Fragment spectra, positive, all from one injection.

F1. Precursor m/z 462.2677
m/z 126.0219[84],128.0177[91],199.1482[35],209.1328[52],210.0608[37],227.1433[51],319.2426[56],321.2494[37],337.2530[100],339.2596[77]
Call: Mass differences fit C2H8NO4P to 321.2494. Formula: undetermined. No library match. It comes off at 389 s.

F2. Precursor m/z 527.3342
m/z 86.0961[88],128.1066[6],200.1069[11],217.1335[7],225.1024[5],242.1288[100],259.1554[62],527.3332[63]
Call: By mass alone: 86.0961 C5H12N+. Formula: undetermined. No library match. It comes off at 390 s.

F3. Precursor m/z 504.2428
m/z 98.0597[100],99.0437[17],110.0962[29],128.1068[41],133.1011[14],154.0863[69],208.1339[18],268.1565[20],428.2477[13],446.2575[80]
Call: By mass alone: 154.0863 C8H12NO2+, 133.1011 C10H13+, 128.1068 C7H14NO+, 110.0962 C7H12N+. Formula: undetermined. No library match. It comes off at 392 s.

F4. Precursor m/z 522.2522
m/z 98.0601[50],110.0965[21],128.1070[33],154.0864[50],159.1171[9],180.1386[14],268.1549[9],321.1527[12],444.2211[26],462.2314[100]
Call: Mass differences fit C2H4O2 to 462.2314. Ion formula probably C27H40NO7S+. This ion alone may not settle the call. Estimated probability 0.81. It comes off at 392 s.

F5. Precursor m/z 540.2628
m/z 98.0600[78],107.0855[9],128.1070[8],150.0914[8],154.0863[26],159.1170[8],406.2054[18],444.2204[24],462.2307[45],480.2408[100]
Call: Mass differences fit C2H4O2 to 480.2408. Ion formula probably C27H42NO8S+. Estimated probability 0.83. It comes off at 392 s.

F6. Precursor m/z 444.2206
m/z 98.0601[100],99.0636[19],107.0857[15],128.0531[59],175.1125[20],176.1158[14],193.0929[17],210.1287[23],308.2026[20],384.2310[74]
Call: By mass alone: 107.0857 C8H11+, 98.0601 C5H8NO+. Candidate ion formulas, none certain: C25H34NO4S+, score 0.54. Top candidate: [M+H]+ of C25H33NO4S. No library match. It comes off at 392 s.

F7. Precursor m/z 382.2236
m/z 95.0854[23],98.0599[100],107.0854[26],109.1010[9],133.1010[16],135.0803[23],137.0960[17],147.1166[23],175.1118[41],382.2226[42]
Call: By mass alone: 147.1166 C11H15+, 137.0960 C9H13O+, 135.0803 C9H11O+, 133.1010 C10H13+, 109.1010 C8H13+, 107.0854 C8H11+, 98.0599 C5H8NO+, 95.0854 C7H11+. Candidate ion formulas, none certain: C20H32NO6+, score 0.70. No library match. It comes off at 393 s.

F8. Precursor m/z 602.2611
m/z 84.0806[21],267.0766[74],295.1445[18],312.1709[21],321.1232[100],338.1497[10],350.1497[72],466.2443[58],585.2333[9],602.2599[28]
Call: Likely formula C32H35N5O7 ([M+H]+, ion C32H36N5O7+). Estimated probability 0.89. It comes off at 394 s.

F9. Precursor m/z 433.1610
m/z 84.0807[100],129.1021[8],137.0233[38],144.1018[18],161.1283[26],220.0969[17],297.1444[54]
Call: Assigned ions: 297.1444 C14H21N2O5+, 84.0807 C5H10N+. Likely methyl (2S)-2,6-bis[(2,3-dihydroxybenzoyl)amino]hexanoate, COC(=O)C(CCCCNC(=O)c1cccc(O)c1O)NC(=O)c1cccc(O)c1O (C21H24N2O8, [M+H]+). Likely class: Benzene and substituted derivatives. Estimated probability 0.74. It comes off at 394 s.
Chance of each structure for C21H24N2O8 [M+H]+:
- methyl (2S)-2,6-bis[(2,3-dihydroxybenzoyl)amino]hexanoate, COC(=O)C(CCCCNC(=O)c1cccc(O)c1O)NC(=O)c1cccc(O)c1O 0.74
- methyl 2,6-bis[(3,4-dihydroxybenzoyl)amino]hexanoate, COC(=O)C(CCCCNC(=O)c1ccc(O)c(O)c1)NC(=O)c1ccc(O)c(O)c1 0.04
- something else 0.22

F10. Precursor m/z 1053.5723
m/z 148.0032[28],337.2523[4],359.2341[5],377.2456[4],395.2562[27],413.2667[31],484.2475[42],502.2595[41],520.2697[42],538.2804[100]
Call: Composition C52H90N2NaO14S2+; not identified further. Likely class: Steroids and steroid derivatives. Estimated probability 1.00. It comes off at 395 s.

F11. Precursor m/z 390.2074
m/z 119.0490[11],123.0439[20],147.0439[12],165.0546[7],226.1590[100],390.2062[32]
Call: Ion formula probably C25H28NO3+. Estimated probability 0.79. It comes off at 395 s.

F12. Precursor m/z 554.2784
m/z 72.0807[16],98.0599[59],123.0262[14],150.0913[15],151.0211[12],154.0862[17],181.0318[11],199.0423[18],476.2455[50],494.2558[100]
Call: Mass differences fit C2H4O2 to 494.2558. By mass alone: 154.0862 C8H12NO2+, 150.0913 C9H12NO+, 98.0599 C5H8NO+, 72.0807 C4H10N+. Candidate ion formulas, none certain: C28H44NO8S+, score 0.42. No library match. It comes off at 395 s.

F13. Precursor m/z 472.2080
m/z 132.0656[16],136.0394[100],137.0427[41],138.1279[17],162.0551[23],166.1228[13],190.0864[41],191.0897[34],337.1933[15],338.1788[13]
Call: Fragments: 190.0864 C11H12NO2+, 162.0551 C9H8NO2+, 138.1279 C9H16N+, 136.0394 C7H6NO2+. Likely formula C24H29N3O7 ([M+H]+, ion C24H30N3O7+). Estimated probability 0.73. It comes off at 395 s.

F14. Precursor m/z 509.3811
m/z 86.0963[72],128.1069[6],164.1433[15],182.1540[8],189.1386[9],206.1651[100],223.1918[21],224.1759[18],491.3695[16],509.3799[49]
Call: Mass differences fit H2O to 491.3695. Likely formula C26H48N6O4 ([M+H]+, ion C26H49N6O4+). Estimated probability 0.79. It comes off at 396 s.

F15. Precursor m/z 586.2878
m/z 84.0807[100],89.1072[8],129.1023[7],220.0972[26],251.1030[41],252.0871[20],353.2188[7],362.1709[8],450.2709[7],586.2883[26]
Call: Fragment formulas: 362.1709 C18H24N3O5+, 251.1030 C12H15N2O4+, 220.0972 C12H14NO3+, 84.0807 C5H10N+. Ion formula probably C29H40N5O8+. Estimated probability 0.51. It comes off at 396 s.

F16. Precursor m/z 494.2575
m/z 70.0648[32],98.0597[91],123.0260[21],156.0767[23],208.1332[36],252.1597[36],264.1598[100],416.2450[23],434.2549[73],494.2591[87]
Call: Ion formula probably C26H40NO6S+. Likely class: Steroids and steroid derivatives. This scan alone may not settle the call. Estimated probability 0.83. It comes off at 396 s.

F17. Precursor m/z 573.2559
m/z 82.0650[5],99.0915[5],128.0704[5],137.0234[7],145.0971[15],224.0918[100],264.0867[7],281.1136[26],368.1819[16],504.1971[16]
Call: By mass alone: 145.0971 C6H13N2O2+, 128.0704 C6H10NO2+. Candidate ion formulas, none certain: C28H37N4O9+, score 0.14. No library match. It comes off at 397 s.

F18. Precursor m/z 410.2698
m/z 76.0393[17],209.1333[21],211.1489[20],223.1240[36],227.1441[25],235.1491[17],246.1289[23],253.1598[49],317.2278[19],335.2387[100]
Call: Ion formula probably C26H36NO3+. Estimated probability 0.77. It comes off at 398 s.

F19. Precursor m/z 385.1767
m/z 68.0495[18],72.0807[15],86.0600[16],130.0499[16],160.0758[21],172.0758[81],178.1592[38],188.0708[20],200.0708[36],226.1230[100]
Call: Ion formula probably C21H25N2O5+. Estimated probability 0.72. It comes off at 398 s.

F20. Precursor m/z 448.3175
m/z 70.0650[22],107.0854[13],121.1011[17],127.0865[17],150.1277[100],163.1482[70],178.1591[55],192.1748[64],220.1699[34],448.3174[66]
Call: By mass alone: 163.1482 C12H19+, 150.1277 C10H16N+, 127.0865 C6H11N2O+, 121.1011 C9H13+, 107.0854 C8H11+, 70.0650 C4H8N+. Candidate ion formulas, none certain: C25H42N3O4+, score 0.74. Top candidate: [M+H]+ of C25H41N3O4. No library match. It comes off at 399 s.

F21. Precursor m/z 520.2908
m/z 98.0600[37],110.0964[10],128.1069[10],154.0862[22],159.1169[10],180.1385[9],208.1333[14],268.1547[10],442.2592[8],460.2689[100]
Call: Mass differences fit C2H4O2 to 460.2689. Tentatively CC(=O)OC(C)C=CC(=O)NC1CC(C)C(CC=C(C)C=CC2OC(CC=O)CC3(CO3)C2O)OC1C or a related isomer (C28H41NO8, [M+H]+). Estimated probability 0.51. It comes off at 399 s.
Chance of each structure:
- Thailanstatin D, CC(=O)OC(C)C=CC(=O)NC1CC(C)C(CC=C(C)C=CC2CC3(CO3)CC(CC(=O)O)O2)OC1C as [M+H]+ 0.20
- CC(=O)OC(C)C=CC(=O)NC1CC(C)C(CC=C(C)C=CC2OC(CC(=O)O)CC(CO)C2O)OC1C as [M+H-H2O]+ 0.04
- CC(=O)OC(C)C=CC(=O)NC1CC(C)C(CC=C(C)C=CC2OC(CC=O)CC3(CO3)C2O)OC1C as [M+H]+ 0.04
- something else 0.72

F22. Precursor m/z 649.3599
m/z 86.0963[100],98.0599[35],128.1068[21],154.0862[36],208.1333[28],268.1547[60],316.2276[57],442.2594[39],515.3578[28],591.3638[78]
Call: By mass alone: 154.0862 C8H12NO2+, 128.1068 C7H14NO+, 98.0599 C5H8NO+, 86.0963 C5H12N+. Formula: undetermined. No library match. It comes off at 401 s.

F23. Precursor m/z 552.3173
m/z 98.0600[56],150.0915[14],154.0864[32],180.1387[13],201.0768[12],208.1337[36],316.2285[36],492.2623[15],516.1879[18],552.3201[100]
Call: Tentatively COC(=O)CC1CC(C)(O)C(O)C(C=CC(C)=CCC2OC(C)C(NC(=O)C=CC(C)OC(C)=O)CC2C)O1 or a related isomer (C29H45NO9, [M+H]+). Estimated probability 0.50. It comes off at 401 s.

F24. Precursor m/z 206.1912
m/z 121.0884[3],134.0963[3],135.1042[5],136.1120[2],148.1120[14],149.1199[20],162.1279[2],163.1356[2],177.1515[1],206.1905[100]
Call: Fragments: 162.1279 C11H16N+, 148.1120 C10H14N+, 134.0963 C9H12N+. Likely formula C14H23N ([M+H]+, ion C14H24N+). Likely class: Pyridines and derivatives. Estimated probability 0.86. It comes off at 401 s.

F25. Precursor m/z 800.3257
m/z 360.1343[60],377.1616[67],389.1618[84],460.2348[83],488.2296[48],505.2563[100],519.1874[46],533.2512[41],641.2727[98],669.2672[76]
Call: Formula: undetermined. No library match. It comes off at 403 s.

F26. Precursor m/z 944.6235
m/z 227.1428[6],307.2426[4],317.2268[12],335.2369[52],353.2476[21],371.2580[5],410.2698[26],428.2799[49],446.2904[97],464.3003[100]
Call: Likely formula C26H41NO6 ([2M+NH4]+, ion C52H86N3O12+). Likely class: Steroids and steroid derivatives. This ion alone may not settle the call. Estimated probability 0.81. It comes off at 405 s.

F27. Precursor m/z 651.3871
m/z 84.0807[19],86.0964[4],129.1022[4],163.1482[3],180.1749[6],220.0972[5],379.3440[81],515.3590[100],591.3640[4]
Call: By mass alone: 84.0807 C5H10N+. Candidate ion formulas, none certain: C34H55N2O10+, score 0.11. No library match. It comes off at 405 s.

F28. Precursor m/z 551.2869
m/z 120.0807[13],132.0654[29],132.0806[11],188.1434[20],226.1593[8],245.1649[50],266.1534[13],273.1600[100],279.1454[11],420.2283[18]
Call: By mass alone: 132.0806 C9H10N+, 132.0654 C5H10NO3+, 120.0807 C8H10N+. Candidate ion formulas, none certain: C30H39N4O6+, score 0.18. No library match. It comes off at 407 s.

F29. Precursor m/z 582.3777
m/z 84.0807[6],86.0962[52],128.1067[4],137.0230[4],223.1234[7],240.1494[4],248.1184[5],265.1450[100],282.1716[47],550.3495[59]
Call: Mass differences fit CH4O to 550.3495. By mass alone: 86.0962 C5H12N+, 84.0807 C5H10N+. Formula: undetermined. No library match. It comes off at 407 s.

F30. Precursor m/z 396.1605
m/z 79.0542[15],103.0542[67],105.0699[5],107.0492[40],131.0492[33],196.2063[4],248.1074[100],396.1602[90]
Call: By mass alone: 107.0492 C7H7O+, 103.0542 C8H7+, 79.0542 C6H7+. Candidate ion formulas, none certain: C26H22NO3+, score 0.54. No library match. It comes off at 407 s.

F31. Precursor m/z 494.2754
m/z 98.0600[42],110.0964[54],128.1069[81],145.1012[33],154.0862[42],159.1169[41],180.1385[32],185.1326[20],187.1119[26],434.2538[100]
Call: Mass differences fit C2H4O2 to 434.2538. Fragments: 434.2538 C24H36NO6+, 128.1069 C7H14NO+. Likely formula C26H39NO8 ([M+H]+, ion C26H40NO8+). Estimated probability 0.71. It comes off at 409 s.

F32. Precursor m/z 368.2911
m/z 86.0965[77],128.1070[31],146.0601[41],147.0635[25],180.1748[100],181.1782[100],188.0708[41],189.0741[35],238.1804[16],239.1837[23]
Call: Likely formula C20H37N3O3 ([M+H]+, ion C20H38N3O3+). Likely class: Carboxylic acids and derivatives. This scan alone may not settle the call. Estimated probability 0.81. It comes off at 410 s.
Chance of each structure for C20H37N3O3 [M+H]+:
- CC(=O)NC(CC(C)C)C(=O)NC(CC(C)C)C(=O)NC1CCCCC1 (in silico) 0.10
- something else 0.90

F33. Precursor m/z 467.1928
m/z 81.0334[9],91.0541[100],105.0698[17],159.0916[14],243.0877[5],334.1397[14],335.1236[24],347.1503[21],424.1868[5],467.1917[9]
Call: Likely formula C24H26N4O6 ([M+H]+, ion C24H27N4O6+). Likely class: Pteridines and derivatives. Estimated probability 0.85. It comes off at 410 s.
Chance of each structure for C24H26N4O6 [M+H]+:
- Cc1cc2nc3c(=O)n(Cc4ccccc4)c(=O)nc-3n(CC(O)C(O)C(O)CO)c2cc1C 0.30
- something else 0.70

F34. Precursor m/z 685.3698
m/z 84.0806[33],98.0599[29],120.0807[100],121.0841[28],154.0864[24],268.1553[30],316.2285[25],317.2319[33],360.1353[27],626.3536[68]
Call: By mass alone: 154.0864 C8H12NO2+, 120.0807 C8H10N+, 98.0599 C5H8NO+, 84.0806 C5H10N+. Formula: undetermined. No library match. It comes off at 411 s.

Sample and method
Organism: Burkholderia
Acquired on: Orbitrap ID-X
Study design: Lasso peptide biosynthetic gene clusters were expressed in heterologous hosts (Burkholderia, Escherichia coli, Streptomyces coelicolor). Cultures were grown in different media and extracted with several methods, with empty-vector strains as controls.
Extract: butanol
Method: Orbitrap ID-X LC-MS/MS
Medium: 2S4G
Title: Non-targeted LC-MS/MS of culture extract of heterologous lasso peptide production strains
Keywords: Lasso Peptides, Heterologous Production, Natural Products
